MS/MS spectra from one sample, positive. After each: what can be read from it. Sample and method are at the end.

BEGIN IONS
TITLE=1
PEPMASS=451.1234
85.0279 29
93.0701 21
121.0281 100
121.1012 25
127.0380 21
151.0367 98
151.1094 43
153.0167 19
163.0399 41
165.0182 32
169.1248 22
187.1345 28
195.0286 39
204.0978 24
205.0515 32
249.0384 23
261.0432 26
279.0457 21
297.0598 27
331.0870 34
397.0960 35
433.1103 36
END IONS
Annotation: Ion formula C21H23O11+; adduct and structure open. It comes off at 1.7 min.

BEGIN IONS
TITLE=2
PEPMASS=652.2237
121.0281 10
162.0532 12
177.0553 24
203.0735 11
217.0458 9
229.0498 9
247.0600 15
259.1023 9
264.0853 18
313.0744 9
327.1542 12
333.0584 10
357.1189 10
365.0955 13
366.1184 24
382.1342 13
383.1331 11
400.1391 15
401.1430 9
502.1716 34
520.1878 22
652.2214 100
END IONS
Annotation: Ion C30H38NO15+, likely [M+H]+ of C30H37NO15; structure open. A better scan would help confirm this. It comes off at 1.8 min.
Peak assignments: 121.0281: C7H5O2+; 229.0498: C13H9O4+; 247.0600: C13H11O5+; 259.1023: C8H19O9+; 264.0853: C13H14NO5+; 313.0744: C10H17O11+; 333.0584: C16H13O8+; 357.1189: C19H19NO6+•; 365.0955: C13H19NO11+•; 366.1184: C17H20NO8+; 382.1342: C14H24NO11+; 383.1331: C18H23O9+; 400.1391: C21H22NO7+; 401.1430: C18H25O10+; 652.2214: C30H38NO15+ precursor

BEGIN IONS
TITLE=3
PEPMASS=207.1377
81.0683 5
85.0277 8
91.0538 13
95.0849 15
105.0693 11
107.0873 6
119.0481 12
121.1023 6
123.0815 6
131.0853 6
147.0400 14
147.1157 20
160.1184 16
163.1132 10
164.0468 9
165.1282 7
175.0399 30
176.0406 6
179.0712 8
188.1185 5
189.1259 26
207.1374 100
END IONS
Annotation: Ion formula C13H19O2+; adduct and structure open. A better scan would help confirm this. It comes off at 1.8 min.

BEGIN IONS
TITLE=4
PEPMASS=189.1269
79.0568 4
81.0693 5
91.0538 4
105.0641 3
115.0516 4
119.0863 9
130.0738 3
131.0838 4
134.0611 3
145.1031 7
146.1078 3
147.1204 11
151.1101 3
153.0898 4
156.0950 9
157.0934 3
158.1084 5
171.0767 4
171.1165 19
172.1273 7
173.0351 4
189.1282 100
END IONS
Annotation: Mass differences fit H2O to 171.1165. Fragments with one fitting formula: 171.1165 C13H15+, 91.0538 C7H7+, 81.0693 C6H9+. Often a marker: 91.0538 (benzyl or tropylium); isomers are possible. It comes off at 1.8 min.

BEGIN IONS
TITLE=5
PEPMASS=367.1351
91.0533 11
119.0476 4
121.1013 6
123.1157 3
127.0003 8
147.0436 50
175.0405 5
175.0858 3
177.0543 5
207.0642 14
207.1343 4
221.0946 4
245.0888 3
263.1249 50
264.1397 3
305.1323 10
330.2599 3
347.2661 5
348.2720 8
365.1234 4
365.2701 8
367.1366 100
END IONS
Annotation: Ion C16H24NaO8+, likely [M+Na]+ of C16H24O8; structure open. It comes off at 1.8 min.
Peak assignments: 91.0533: C7H7+; 121.1013: C9H13+; 123.1157: C9H15+; 127.0003: C3H4NaO4+; 147.0436: C9H7O2+; 177.0543: C10H9O3+; 207.0642: C11H11O4+; 207.1343: C11H20NaO2+; 263.1249: C13H20NaO4+; 367.1366: C16H24NaO8+ precursor

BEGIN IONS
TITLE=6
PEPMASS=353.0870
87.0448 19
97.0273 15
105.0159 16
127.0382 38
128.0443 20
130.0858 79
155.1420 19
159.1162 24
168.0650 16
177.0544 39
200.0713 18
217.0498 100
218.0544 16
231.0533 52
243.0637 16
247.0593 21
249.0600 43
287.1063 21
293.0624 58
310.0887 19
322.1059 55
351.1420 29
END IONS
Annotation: Mass differences fit C6H8O6 to 177.0544. Fragments with one fitting formula: 168.0650 C8H10NO3+, 159.1162 C12H15+. It comes off at 1.8 min.

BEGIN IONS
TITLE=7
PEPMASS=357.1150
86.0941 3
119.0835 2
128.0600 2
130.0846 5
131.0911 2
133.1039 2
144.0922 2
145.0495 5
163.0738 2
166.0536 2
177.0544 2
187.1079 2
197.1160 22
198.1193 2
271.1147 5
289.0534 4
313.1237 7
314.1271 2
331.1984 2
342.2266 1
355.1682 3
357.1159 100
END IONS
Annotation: Ion formula probably C14H22NaO9+. A better scan would help confirm this. It comes off at 1.9 min.
Peak assignments: 145.0495: C6H9O4+; 163.0738: C10H11O2+; 177.0544: C10H9O3+; 187.1079: C11H16NaO+; 197.1160: C11H17O3+; 271.1147: C11H20NaO6+ (loss of C3H2O3); 313.1237: C13H22NaO7+ (loss of CO2); 357.1159: C14H22NaO9+ precursor

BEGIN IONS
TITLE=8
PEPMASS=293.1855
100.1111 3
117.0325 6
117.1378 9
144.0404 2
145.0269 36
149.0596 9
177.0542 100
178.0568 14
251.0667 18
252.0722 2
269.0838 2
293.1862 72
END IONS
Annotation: Ion C16H25N2O3+, likely [M+H]+ of C16H24N2O3; structure open. Likely class: Cinnamic acids and derivatives. It comes off at 1.9 min.
Peak assignments: 117.0325: C8H5O+; 117.1378: C6H17N2+; 145.0269: C9H5O2+; 149.0596: C9H9O2+; 177.0542: C10H9O3+; 293.1862: C16H25N2O3+ precursor
Chance of each structure for C16H24N2O3 [M+H]+: 0.12 CNCCCCCNC(=O)C=Cc1ccc(O)c(OC)c1 (in silico); 0.07 COc1cc(C=CC(=O)NCCCCCCN)ccc1O (in silico); 0.81 something else

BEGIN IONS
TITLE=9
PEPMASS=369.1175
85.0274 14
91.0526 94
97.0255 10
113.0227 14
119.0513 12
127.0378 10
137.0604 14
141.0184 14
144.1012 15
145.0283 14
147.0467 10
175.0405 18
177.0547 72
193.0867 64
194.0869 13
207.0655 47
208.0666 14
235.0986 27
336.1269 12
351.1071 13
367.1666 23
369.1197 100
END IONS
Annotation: Mass differences fit H2O to 351.1071, C6H10O5 to 207.0655. Fragments with one fitting formula: 141.0184 C6H5O4+, 113.0227 C5H5O3+, 85.0274 C4H5O2+. It comes off at 2.0 min.

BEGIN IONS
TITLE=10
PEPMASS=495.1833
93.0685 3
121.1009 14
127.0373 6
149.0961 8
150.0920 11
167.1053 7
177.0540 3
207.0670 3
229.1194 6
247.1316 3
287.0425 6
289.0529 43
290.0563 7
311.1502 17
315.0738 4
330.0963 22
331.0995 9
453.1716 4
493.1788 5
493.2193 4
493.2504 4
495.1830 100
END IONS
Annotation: Ion C22H32NaO11+, likely [M+Na]+ of C22H32O11; structure open. A better scan would help confirm this. It comes off at 2.1 min.
Peak assignments: 121.1009: C9H13+; 149.0961: C10H13O+; 167.1053: C10H15O2+; 177.0540: C10H9O3+; 229.1194: C13H18NaO2+; 247.1316: C15H19O3+; 453.1716: C20H30NaO10+ (loss of C2H2O); 495.1830: C22H32NaO11+ precursor

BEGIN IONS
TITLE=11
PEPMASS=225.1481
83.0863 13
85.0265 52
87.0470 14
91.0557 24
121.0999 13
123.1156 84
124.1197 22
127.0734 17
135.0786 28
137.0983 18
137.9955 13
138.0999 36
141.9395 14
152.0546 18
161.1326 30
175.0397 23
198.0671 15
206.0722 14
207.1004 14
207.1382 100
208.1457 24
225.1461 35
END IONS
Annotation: Ion formula C13H21O3+; adduct and structure open. Much of the strong signal is not assigned to this ion. It comes off at 2.1 min.

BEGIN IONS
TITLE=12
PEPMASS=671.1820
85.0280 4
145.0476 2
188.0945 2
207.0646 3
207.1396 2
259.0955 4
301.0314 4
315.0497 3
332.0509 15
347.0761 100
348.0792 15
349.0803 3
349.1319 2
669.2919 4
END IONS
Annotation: Ion C29H35O18+, likely [M+H]+ of C29H34O18; structure open. Likely class: Flavonoids. It comes off at 2.1 min.
Peak assignments: 85.0280: C4H5O2+; 332.0509: C16H12O8+•; 347.0761: C17H15O8+
Chance of each structure for C29H34O18 [M+H]+: 0.08 COc1cc(-c2oc3cc(O)c(OC)c(O)c3c(=O)c2OC2OC(COC3OC(CO)C(O)C(O)C3O)C(O)C(O)C2O)ccc1O; 0.03 Limocitrin 3-O-sophoroside, COc1cc(-c2oc3c(OC)c(O)cc(O)c3c(=O)c2OC2OC(CO)C(O)C(O)C2OC2OC(CO)C(O)C(O)C2O)ccc1O; 0.03 COc1cc(-c2oc3c(OC)c(O)cc(O)c3c(=O)c2OC2OC(COC3OC(CO)C(O)C(O)C3O)C(O)C(O)C2O)ccc1O (in silico); 0.86 something else

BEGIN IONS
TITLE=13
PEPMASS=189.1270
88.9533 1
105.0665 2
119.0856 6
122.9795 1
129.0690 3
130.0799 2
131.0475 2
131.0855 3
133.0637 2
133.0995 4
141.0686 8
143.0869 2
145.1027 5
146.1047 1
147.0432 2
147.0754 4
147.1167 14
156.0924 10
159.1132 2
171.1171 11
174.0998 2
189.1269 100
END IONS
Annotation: Ion C13H17O+, likely [M+H]+ of C13H16O; structure open. It comes off at 2.2 min.
Peak assignments: 119.0856: C9H11+ (loss of C4H6O); 129.0690: C10H9+ (loss of C3H8O); 131.0855: C10H11+ (loss of C3H6O); 133.0637: C9H9O+ (loss of C4H8); 141.0686: C11H9+ (loss of C2H8O); 147.1167: C11H15+ (loss of C2H2O); 156.0924: C12H12+•; 171.1171: C13H15+ (loss of H2O); 189.1269: C13H17O+ precursor

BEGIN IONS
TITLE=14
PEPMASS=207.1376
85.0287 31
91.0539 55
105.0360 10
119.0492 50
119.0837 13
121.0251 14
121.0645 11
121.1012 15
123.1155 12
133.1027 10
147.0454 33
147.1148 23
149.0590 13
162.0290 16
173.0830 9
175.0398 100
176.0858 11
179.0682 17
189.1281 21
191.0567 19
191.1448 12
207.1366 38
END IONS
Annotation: Ion formula C13H19O2+; adduct and structure open. It comes off at 2.2 min.

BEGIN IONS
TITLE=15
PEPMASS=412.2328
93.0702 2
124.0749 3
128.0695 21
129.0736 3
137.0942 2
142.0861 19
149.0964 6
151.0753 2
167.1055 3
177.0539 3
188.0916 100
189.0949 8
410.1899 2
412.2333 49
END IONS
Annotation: Ion formula probably C21H34NO7+. A better scan would help confirm this. It comes off at 2.2 min.
Peak assignments: 128.0695: C6H10NO2+; 142.0861: C7H12NO2+; 149.0964: C10H13O+; 188.0916: C8H14NO4+; 412.2333: C21H34NO7+ precursor
Chance of each structure for C21H33NO7 [M+H]+: 0.10 C=C(CC(=O)OCCCCCCCC)C(=O)OC(C)C(=O)N1CCCC1C(=O)O; 0.03 C=C(CC(=O)OCCCCCCCC)C(=O)OC(C)C(=O)OC(=O)C1CCCN1; 0.87 something else

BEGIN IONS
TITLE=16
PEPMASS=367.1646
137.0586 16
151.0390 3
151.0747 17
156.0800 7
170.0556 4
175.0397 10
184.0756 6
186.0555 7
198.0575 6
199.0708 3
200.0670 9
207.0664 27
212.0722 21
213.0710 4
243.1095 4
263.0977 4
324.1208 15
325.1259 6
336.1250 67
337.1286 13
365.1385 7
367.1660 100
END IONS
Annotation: Ion formula probably C21H23N2O4+. A better scan would help confirm this. It comes off at 2.2 min.

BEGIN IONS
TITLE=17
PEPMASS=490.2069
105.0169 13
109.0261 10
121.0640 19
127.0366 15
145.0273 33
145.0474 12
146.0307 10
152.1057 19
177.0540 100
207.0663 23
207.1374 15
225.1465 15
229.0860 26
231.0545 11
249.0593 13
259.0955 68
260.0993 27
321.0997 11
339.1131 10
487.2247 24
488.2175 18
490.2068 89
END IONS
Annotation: Ion C25H32NO9+, likely [M+H]+ of C25H31NO9; structure open. It comes off at 2.2 min.
Peak assignments: 105.0169: C3H5O4+; 121.0640: C8H9O+; 145.0273: C9H5O2+; 152.1057: C9H14NO+; 177.0540: C10H9O3+; 207.0663: C14H9NO+•; 207.1374: C13H19O2+; 225.1465: C13H21O3+; 229.0860: C14H13O3+; 249.0593: C9H13O8+; 259.0955: C15H15O4+; 490.2068: C25H32NO9+ precursor
Chance of each structure for C25H31NO9 [M+H]+: 0.18 CNCCc1ccc(OC2OC(COC(=O)C=Cc3ccc(O)c(OC)c3)C(O)C(O)C2O)cc1 (in silico); 0.82 something else

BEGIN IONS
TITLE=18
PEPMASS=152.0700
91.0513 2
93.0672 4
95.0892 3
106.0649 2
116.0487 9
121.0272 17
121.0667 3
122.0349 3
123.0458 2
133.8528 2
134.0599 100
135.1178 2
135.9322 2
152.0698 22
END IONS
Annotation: Ion C8H10NO2+, likely [M+H]+ of C8H9NO2; structure open. A better scan would help confirm this. It comes off at 2.2 min.
Peak assignments: 116.0487: C8H6N+ (loss of 2 H2O); 121.0272: C7H5O2+ (loss of CH5N); 134.0599: C8H8NO+ (loss of H2O); 152.0698: C8H10NO2+ precursor
Chance of each structure for C8H9NO2 [M+H]+: 0.14 N-Methylanthranilic Acid, CNc1ccccc1C(=O)O; 0.06 2-Amino-3-methylbenzoic acid, Cc1cccc(C(=O)O)c1N; 0.80 something else

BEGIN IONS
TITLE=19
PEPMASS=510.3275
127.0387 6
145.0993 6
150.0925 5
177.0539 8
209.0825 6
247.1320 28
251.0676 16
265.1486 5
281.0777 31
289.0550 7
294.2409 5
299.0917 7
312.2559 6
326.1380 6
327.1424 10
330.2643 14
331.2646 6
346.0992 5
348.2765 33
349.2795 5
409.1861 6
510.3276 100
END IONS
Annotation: Ion formula probably C24H48NO10+. A better scan would help confirm this. It comes off at 2.3 min.

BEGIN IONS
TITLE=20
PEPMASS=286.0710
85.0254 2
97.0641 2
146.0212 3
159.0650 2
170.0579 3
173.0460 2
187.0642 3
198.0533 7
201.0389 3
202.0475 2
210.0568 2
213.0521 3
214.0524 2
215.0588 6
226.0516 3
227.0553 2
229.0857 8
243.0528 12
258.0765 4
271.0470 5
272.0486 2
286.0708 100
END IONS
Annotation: Ion formula probably C15H12NO5+. It comes off at 2.3 min.

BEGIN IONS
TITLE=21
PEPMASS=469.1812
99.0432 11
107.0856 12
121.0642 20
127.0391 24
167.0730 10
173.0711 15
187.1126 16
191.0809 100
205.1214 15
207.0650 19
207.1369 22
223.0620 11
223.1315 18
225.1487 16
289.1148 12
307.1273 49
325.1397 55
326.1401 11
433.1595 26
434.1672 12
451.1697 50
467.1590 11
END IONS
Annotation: Mass differences fit H2O to 451.1697, 2 H2O to 433.1595, C6H10O5 to 307.1273. Tentative formulas, best first: C21H29N2O10+ (92% of fragment height). If right, neutral C21H28N2O10, [M+H]+. Assuming C21H29N2O10+: assigned ions: 451.1697 C21H27N2O9+, 433.1595 C21H25N2O8+, 325.1397 C15H21N2O6+, 307.1273 C15H19N2O5+, 225.1487 C13H21O3+, 223.1315 C13H19O3+, 207.1369 C13H19O2+, 207.0650 C11H11O4+, 205.1214 C13H17O2+, 191.0809 C10H11N2O2+, 173.0711 C10H9N2O+, 127.0391 C6H7O3+, 121.0642 C8H9O+, 107.0856 C8H11+, 99.0432 C5H7O2+. It comes off at 2.3 min.

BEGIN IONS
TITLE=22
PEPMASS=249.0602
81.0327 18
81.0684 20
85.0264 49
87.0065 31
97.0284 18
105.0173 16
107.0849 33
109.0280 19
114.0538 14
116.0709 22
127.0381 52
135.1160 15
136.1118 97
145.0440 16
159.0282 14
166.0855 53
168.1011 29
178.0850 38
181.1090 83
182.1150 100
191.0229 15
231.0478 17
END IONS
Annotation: Ion formula probably C9H13O8+. Much of the strong signal is not assigned to this ion. It comes off at 2.3 min.

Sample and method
Species: Citrus sinensis
Instrument: maXis 4G
Preparation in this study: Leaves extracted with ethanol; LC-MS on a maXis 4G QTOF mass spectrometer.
Method: maXis 4G LC-MS
Material: leaf
Extract: ethanol
Dataset: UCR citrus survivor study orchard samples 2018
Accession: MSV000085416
